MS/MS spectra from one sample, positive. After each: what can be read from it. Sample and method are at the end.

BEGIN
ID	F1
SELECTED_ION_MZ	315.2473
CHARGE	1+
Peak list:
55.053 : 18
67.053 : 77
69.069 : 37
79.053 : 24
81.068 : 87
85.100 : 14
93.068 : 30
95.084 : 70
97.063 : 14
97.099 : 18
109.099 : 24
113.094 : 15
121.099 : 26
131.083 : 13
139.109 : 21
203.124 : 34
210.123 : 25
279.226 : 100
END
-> Mass differences fit 2 H2O to 279.226. By mass alone: 55.053 C4H7+. Formula: undetermined. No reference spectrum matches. RT = 5.7 min

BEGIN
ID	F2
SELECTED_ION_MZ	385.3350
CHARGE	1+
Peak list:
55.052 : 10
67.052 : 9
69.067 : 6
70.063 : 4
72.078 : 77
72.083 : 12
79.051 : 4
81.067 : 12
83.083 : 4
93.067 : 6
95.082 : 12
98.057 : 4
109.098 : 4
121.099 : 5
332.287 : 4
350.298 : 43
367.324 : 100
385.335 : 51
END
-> Mass differences fit H2O to 367.324, H2O + NH3 to 350.298. Formula: undetermined. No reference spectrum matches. RT = 5.8 min

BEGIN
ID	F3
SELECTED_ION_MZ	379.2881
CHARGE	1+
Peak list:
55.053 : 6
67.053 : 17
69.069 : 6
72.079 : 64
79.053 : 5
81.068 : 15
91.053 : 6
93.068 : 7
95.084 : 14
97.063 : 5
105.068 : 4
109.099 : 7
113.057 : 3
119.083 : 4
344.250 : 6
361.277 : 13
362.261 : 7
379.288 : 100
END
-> Mass differences fit NH3 to 362.261, H2O to 361.277. By mass alone: 55.053 C4H7+. Formula: undetermined. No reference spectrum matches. RT = 5.4 min

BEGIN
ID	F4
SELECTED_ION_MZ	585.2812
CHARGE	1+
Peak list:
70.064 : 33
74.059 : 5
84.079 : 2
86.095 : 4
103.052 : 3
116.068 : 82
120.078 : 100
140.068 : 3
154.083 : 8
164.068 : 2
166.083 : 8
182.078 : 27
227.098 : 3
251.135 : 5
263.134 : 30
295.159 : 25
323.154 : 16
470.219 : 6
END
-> Best ion formula, uncertain: C26H46N2NaO9S+. Another ion of the same compound would help confirm this. RT = 5.3 min

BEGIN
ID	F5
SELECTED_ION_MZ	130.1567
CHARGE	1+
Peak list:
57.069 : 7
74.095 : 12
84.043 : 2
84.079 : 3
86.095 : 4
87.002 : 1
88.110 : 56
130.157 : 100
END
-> Mass differences fit C3H6 to 88.110, C4H8 to 74.095. Formula: undetermined. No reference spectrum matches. RT = 5.5 min

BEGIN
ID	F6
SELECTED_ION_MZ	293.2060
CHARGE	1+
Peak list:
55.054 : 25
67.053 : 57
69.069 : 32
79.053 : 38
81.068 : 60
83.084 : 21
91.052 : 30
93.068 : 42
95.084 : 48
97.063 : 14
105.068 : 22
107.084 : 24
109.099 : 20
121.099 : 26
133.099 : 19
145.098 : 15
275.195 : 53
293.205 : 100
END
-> Mass differences fit H2O to 275.195. By mass alone: 55.054 C4H7+. Formula: undetermined. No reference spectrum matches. RT = 5.3 min

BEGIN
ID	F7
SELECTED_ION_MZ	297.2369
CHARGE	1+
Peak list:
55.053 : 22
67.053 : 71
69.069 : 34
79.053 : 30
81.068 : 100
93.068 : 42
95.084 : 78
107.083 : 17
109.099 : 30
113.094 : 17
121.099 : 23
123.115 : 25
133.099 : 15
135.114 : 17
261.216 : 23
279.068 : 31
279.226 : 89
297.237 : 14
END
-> Mass differences fit H2O to 279.226, 2 H2O to 261.216. By mass alone: 55.053 C4H7+. Formula: undetermined. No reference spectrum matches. RT = 5.6 min

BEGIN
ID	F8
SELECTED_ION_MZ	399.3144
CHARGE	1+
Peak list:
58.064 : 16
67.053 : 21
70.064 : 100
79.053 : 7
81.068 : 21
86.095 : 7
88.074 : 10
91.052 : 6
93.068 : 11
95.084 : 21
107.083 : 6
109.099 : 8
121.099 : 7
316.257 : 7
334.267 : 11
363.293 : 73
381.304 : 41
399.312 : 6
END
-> Mass differences fit H2O to 381.304, 2 H2O to 363.293. Formula: undetermined. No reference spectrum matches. RT = 5.5 min

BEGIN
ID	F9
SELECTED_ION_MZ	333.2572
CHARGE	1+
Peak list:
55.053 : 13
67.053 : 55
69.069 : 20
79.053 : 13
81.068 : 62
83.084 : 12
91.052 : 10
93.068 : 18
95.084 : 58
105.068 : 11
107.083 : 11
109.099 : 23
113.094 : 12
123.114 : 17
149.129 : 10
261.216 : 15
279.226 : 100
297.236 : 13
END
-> Mass differences fit 2 H2O to 297.236, 3 H2O to 279.226. By mass alone: 55.053 C4H7+. Formula: undetermined. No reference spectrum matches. RT = 5.7 min

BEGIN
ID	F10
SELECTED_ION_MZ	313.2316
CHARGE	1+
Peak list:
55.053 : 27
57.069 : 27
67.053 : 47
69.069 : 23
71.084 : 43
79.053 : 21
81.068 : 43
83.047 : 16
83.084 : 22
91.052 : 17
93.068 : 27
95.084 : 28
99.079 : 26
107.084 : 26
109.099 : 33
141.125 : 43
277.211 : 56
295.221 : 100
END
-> Mass differences fit H2O to 295.221, 2 H2O to 277.211. By mass alone: 55.053 C4H7+. Formula: undetermined. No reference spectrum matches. RT = 5.9 min

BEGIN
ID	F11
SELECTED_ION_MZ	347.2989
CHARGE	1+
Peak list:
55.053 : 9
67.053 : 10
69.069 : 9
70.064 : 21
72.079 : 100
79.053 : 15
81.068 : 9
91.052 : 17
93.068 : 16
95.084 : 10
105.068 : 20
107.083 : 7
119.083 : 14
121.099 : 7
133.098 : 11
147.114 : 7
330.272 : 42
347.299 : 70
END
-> Mass differences fit NH3 to 330.272. By mass alone: 55.053 C4H7+. Formula: undetermined. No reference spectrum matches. RT = 5.8 min

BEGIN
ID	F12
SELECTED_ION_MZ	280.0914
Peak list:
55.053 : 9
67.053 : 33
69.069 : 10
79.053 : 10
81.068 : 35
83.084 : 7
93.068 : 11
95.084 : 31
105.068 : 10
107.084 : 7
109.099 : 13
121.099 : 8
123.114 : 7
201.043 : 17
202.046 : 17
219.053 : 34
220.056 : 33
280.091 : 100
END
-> Best ion formula, uncertain: C8H20NNaO6P+. This spectrum alone may not be enough to confirm it. RT = 5.4 min

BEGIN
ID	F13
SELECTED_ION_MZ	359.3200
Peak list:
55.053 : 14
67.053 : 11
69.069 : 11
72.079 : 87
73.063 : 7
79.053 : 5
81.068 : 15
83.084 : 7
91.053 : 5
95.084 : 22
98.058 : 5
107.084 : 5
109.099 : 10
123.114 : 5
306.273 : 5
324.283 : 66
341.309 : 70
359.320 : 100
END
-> Mass differences fit H2O to 341.309, H2O + NH3 to 324.283. By mass alone: 55.053 C4H7+. Formula: undetermined. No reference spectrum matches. RT = 5.6 min

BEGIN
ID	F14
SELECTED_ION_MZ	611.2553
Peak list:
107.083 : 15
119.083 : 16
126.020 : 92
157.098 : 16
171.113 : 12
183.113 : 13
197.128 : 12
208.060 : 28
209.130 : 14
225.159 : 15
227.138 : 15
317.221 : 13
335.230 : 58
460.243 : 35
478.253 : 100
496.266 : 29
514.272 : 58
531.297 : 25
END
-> Mass differences fit SO3 to 531.297. Formula: undetermined. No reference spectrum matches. RT = 5.9 min

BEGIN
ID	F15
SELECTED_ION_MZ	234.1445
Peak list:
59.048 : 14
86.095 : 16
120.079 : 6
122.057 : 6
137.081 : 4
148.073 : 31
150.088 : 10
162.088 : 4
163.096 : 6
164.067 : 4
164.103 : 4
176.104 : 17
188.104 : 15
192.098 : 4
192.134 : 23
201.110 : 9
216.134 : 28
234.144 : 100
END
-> Mass differences fit H2O to 216.134, C2H2O to 192.134, C3H6 to 192.098. By mass alone: 163.096 C7H15O4+, 137.081 C5H13O4+. Formula candidates: C9H20N3O4+ 0.80. If right, neutral C9H19N3O4, [M+H]+. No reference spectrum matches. RT = 5.2 min

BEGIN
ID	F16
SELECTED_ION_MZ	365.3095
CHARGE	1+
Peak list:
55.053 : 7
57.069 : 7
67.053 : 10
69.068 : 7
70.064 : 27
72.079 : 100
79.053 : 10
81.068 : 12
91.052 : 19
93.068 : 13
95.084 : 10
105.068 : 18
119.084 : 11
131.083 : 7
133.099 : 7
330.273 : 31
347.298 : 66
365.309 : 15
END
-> Mass differences fit H2O to 347.298, H2O + NH3 to 330.273. Formula: undetermined. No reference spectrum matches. RT = 5.8 min

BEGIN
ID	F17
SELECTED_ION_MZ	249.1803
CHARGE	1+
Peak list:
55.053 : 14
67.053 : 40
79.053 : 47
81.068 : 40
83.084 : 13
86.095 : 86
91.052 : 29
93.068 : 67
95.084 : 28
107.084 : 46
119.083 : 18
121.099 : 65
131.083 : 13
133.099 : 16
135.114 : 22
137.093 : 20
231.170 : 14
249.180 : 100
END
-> Mass differences fit H2O to 231.170. Best ion formula, uncertain: C11H25N2O4+. This spectrum alone may not be enough to confirm it. Some main peaks are unassigned, so the spectrum may be mixed. RT = 5.5 min

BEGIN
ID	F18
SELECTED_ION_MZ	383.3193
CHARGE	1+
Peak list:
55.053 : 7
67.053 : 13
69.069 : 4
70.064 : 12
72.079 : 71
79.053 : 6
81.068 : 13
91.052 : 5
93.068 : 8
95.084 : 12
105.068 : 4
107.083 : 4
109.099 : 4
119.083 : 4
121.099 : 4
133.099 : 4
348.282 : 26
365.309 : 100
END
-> Mass differences fit H2O to 365.309, H2O + NH3 to 348.282. By mass alone: 55.053 C4H7+. Formula: undetermined. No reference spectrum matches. RT = 5.5 min

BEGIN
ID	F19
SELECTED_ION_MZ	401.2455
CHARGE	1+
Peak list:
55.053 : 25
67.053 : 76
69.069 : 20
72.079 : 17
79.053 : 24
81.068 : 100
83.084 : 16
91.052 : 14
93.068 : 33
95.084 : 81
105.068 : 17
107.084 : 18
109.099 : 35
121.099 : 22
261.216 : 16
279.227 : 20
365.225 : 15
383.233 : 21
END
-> Mass differences fit H2O to 383.233. By mass alone: 55.053 C4H7+. Formula: undetermined. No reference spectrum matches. RT = 5.5 min

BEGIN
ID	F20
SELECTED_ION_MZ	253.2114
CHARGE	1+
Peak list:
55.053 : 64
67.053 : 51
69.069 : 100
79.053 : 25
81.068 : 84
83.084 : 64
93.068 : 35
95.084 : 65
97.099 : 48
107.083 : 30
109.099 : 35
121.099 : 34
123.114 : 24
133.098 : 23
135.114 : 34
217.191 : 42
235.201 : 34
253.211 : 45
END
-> Mass differences fit H2O to 235.201, 2 H2O to 217.191. Formula: undetermined. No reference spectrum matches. RT = 5.6 min

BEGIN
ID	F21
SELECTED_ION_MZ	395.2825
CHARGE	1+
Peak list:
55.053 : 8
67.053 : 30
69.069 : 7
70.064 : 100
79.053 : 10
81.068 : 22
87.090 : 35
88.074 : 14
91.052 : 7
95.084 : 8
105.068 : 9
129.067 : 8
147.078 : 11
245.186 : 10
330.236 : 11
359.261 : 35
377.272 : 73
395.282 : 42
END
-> Mass differences fit H2O to 377.272, 2 H2O to 359.261. By mass alone: 55.053 C4H7+. Formula: undetermined. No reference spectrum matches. RT = 5.4 min

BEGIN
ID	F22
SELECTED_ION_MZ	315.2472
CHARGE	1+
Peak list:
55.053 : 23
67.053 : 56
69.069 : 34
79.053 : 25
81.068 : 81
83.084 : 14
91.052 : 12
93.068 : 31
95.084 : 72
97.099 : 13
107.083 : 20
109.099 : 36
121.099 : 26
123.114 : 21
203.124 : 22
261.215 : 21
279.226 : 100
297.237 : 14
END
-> Mass differences fit H2O to 297.237, 2 H2O to 279.226, 3 H2O to 261.215. By mass alone: 55.053 C4H7+. Formula: undetermined. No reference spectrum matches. RT = 5.4 min

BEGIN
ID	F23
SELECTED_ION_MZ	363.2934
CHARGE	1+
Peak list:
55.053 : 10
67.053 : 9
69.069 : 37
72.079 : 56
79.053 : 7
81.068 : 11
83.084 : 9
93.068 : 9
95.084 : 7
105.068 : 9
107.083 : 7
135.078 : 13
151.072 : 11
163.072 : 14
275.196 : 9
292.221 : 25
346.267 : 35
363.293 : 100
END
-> Mass differences fit NH3 to 346.267. By mass alone: 55.053 C4H7+. Formula: undetermined. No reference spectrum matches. RT = 5.8 min

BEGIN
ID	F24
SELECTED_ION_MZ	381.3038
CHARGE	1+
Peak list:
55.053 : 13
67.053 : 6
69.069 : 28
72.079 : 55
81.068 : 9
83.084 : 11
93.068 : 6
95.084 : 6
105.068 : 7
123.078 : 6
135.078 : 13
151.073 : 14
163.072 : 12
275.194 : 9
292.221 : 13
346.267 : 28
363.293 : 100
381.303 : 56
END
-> Mass differences fit H2O to 363.293, H2O + NH3 to 346.267. By mass alone: 55.053 C4H7+. Formula: undetermined. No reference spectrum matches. RT = 5.8 min

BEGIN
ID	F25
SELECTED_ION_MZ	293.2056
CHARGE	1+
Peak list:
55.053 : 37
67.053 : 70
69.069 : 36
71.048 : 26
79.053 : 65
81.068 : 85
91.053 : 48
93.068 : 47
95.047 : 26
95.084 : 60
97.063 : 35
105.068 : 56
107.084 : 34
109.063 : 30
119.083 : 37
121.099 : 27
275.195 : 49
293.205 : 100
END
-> Mass differences fit H2O to 275.195. By mass alone: 55.053 C4H7+. Formula: undetermined. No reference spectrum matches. RT = 5.9 min

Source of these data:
Source: Mus musculus
Acquired on: Q Exactive
Method: Q Exactive
Material: feces
Strain: C57BL/6J
Study: Hyperglycemic Gut Antibiotic Resilience
Tags: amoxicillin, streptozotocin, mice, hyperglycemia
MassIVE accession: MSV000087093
